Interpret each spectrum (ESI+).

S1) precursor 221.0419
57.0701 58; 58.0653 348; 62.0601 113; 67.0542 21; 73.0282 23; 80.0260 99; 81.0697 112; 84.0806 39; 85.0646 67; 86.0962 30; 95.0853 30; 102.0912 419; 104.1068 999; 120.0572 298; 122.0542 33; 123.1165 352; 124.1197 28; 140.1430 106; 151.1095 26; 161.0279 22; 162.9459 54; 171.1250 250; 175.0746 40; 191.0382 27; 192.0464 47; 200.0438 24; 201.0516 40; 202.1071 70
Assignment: Best ion formula, uncertain: C6H14KO6+. This ion alone may not settle the call. Some main peaks are unassigned, so the spectrum may be mixed. RT = 0.3 min

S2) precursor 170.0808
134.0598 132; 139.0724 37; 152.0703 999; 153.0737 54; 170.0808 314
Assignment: [M+H]+ of C8H11NO3, probably pyridoxine, Cc1ncc(CO)c(CO)c1O. Class: Pyridines and derivatives. RT = 0.3 min.
Assigned peaks: 170.0808 = C8H12NO3+ (precursor) | 152.0703 = C8H10NO2+ (H2O lost) | 134.0598 = C8H8NO+ (2 H2O lost)
Possible structures for C8H11NO3 [M+H]+ (probability): pyridoxine, Cc1ncc(CO)c(CO)c1O (0.90) | not listed (0.10)

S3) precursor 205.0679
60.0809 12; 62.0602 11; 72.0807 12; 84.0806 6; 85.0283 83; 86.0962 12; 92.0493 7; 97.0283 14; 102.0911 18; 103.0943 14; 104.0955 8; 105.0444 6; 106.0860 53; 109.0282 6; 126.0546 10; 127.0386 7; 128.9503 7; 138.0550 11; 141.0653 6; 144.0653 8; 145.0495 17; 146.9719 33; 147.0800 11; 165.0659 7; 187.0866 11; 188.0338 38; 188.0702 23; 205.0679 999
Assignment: Small ions: 141.0653 C6H9N2O2+, 138.0550 C7H8NO2+, 126.0546 C6H8NO2+, 105.0444 C6H5N2+, 84.0806 C5H10N+, 62.0602 C2H8NO+. RT = 0.3 min

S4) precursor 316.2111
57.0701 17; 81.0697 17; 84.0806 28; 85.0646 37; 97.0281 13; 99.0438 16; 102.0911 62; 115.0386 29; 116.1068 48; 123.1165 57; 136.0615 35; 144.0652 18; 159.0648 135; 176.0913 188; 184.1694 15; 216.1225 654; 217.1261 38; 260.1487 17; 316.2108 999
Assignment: [M+H]+ of C16H29NO5; best candidate, uncertain: COC(=O)CCC(=O)OCCN1C(C)(C)CC(O)CC1(C)C. RT = 0.3 min.
Assigned peaks: 316.2108 = C16H30NO5+ (precursor) | 216.1225 = C10H18NO4+ (C6H12O lost) | 176.0913 = C7H14NO4+ (C9H16O lost) | 159.0648 = C7H11O4+ (C9H19NO lost) | 123.1165 = C9H15+ (C7H15NO5 lost) | 116.1068 = C6H14NO+ | 115.0386 = C5H7O3+ | 102.0911 = C5H12NO+ | 85.0646 = C5H9O+ | 84.0806 = C5H10N+
Possible structures for C16H29NO5 [M+H]+ (probability): COC(=O)CCC(=O)OCCN1C(C)(C)CC(O)CC1(C)C (0.65) | C=C(CC(=O)OC)OOCCN1C(C)(C)CC(O)CC1(C)C (0.06) | COC(=O)CCC(=O)OCCN1C(C)(C)CCC(O)C1(C)C (0.03) | not listed (0.26)

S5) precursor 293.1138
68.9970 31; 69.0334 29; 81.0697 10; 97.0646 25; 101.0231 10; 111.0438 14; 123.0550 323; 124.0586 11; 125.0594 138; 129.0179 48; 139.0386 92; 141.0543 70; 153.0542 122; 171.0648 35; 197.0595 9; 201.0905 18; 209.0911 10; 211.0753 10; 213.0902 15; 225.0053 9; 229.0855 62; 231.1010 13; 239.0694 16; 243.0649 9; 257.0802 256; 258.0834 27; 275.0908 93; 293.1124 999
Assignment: Reads as calcium adduct ion (CaC10H23NO6+). RT = 0.3 min

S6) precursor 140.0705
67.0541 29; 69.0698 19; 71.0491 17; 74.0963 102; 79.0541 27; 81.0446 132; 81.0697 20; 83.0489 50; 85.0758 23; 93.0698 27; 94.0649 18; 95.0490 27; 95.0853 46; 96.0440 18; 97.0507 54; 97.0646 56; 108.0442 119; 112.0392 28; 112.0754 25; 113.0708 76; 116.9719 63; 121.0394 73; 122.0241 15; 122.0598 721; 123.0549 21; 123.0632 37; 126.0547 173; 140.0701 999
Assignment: Likely formula C7H9NO2 ([M+H]+, ion C7H10NO2+). RT = 0.3 min.
Assigned peaks: 140.0701 = C7H10NO2+ (precursor) | 126.0547 = C6H8NO2+ (CH2 lost) | 122.0598 = C7H8NO+ (H2O lost) | 108.0442 = C6H6NO+ (CH4O lost) | 97.0646 = C6H9O+ (HNCO lost) | 83.0489 = C5H7O+ (C2H3NO lost)

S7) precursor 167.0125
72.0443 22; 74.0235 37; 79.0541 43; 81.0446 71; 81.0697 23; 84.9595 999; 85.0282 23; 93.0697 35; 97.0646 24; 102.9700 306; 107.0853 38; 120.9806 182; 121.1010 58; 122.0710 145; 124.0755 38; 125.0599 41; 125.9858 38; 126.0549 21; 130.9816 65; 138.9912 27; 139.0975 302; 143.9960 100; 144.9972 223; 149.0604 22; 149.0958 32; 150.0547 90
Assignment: Likely inorganic or metal-containing ion. A better scan would help confirm this. RT = 0.3 min

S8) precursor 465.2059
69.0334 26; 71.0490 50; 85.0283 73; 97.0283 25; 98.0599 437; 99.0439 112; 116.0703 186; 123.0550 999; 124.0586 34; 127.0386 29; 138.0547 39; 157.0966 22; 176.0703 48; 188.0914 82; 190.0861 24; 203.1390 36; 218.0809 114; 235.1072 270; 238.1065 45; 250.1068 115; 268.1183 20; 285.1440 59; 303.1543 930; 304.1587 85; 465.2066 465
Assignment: [M+H]+ of C19H32N2O11; a weak lead is COC1=C(NC(CCC(N)=O)COC2OC(CO)C(O)C(O)C2O)CC(O)(CO)CC1=O or something close to it. RT = 0.3 min.
Assigned peaks: 465.2066 = C19H33N2O11+ (precursor) | 303.1543 = C13H23N2O6+ (C6H10O5 lost) | 285.1440 = C13H21N2O5+ (C6H12O6 lost) | 250.1068 = C13H16NO4+ | 238.1065 = C12H16NO4+ | 235.1072 = C12H15N2O3+ | 218.0809 = C12H12NO3+ | 188.0914 = C8H14NO4+ | 176.0703 = C10H10NO2+ | 123.0550 = C6H7N2O+ | 116.0703 = C5H10NO2+ | 99.0439 = C5H7O2+ | 98.0599 = C5H8NO+ | 85.0283 = C4H5O2+ | 71.0490 = C4H7O+
Possible structures for C19H32N2O11 [M+H]+ (probability): COC1=C(NC(CCC(N)=O)COC2OC(CO)C(O)C(O)C2O)CC(O)(CO)CC1=O (0.26) | COC1=C(NC(CCC(N)=O)COC2C(CO)OC(O)C(O)C2O)CC(O)(CO)CC1=O (0.13) | not listed (0.61)

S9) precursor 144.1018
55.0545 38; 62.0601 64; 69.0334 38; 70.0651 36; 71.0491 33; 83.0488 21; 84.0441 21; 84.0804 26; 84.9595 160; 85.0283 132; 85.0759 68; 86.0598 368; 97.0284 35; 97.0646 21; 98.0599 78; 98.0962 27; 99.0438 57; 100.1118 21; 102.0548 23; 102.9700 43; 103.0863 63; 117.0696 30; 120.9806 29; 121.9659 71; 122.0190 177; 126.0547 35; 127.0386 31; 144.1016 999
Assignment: Best ion formula, uncertain: C7H14NO2+. RT = 0.3 min.
Assigned peaks: 144.1016 = C7H14NO2+ (precursor) | 102.0548 = C4H8NO2+ (C3H6 lost) | 100.1118 = C6H14N+ (CO2 lost) | 99.0438 = C5H7O2+ (C2H7N lost) | 98.0962 = C6H12N+ (CH2O2 lost) | 98.0599 = C5H8NO+ (C2H6O lost) | 97.0646 = C6H9O+ (CH5NO lost) | 86.0598 = C4H8NO+ (C3H6O lost) | 85.0283 = C4H5O2+ (C3H9N lost) | 84.0804 = C5H10N+ (C2H4O2 lost) | 84.0441 = C4H6NO+ (C3H8O lost) | 83.0488 = C5H7O+ (C2H7NO lost) | 71.0491 = C4H7O+ (C3H7NO lost) | 70.0651 = C4H8N+ (C3H6O2 lost) | 69.0334 = C4H5O+ (C3H9NO lost) | 62.0601 = C2H8NO+ (C5H6O lost) | 55.0545 = C4H7+ (C3H7NO2 lost)

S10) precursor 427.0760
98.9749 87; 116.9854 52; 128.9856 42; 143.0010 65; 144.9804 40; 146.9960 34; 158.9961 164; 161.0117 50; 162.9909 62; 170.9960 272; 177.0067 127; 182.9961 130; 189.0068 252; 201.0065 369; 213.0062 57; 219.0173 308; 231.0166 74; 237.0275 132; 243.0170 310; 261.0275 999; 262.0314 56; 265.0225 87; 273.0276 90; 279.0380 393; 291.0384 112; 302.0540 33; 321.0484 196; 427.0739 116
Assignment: Likely metal adduct ion. RT = 0.3 min

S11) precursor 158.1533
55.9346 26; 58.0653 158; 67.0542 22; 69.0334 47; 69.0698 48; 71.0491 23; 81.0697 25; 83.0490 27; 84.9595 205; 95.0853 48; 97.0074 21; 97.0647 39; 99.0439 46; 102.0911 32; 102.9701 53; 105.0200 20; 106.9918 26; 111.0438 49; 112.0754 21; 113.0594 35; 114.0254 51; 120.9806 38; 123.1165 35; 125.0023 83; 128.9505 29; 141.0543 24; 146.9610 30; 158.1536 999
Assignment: Ion formula C9H20NO+; adduct and structure open. A better scan would help confirm this. RT = 0.3 min

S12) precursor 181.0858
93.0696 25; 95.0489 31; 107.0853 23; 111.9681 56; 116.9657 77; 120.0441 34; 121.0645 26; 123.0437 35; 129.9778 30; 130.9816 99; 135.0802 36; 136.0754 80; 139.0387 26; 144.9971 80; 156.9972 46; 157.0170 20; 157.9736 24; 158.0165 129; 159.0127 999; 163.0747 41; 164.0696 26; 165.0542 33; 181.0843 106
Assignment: Best ion formula, uncertain: C10H13O3+. Some main peaks are unassigned, so the spectrum may be mixed. RT = 0.3 min

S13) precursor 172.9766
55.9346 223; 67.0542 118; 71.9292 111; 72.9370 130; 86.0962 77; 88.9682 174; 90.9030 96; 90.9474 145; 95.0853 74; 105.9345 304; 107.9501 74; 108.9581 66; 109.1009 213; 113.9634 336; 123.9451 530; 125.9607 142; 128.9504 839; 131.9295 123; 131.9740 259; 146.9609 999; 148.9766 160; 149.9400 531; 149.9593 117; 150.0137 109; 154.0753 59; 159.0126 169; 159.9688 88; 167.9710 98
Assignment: Likely inorganic or metal-containing ion. RT = 0.3 min

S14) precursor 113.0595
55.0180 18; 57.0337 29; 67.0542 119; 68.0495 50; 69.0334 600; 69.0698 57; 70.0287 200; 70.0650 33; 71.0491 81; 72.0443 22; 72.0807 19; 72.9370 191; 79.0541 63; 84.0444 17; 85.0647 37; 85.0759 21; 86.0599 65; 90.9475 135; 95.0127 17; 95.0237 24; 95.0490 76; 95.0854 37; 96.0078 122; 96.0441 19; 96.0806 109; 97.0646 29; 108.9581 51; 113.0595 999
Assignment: Ion formula C6H9O2+; adduct and structure open. RT = 0.3 min

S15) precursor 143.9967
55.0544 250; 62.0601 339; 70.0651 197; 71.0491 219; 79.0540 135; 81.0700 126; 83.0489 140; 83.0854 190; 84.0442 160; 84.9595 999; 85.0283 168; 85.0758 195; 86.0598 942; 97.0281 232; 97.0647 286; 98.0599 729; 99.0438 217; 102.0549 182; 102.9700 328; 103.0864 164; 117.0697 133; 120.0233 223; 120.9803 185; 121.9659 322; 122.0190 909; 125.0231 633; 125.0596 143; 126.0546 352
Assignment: Small ions: 97.0281 C5H5O2+. RT = 0.4 min

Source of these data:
Mass spectrometer: Q Exactive
Run type: blank
Method: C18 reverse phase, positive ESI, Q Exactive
Project: Chemical and Genetic Fungal Diversity
Keywords: LCMS, ALTERNARIA
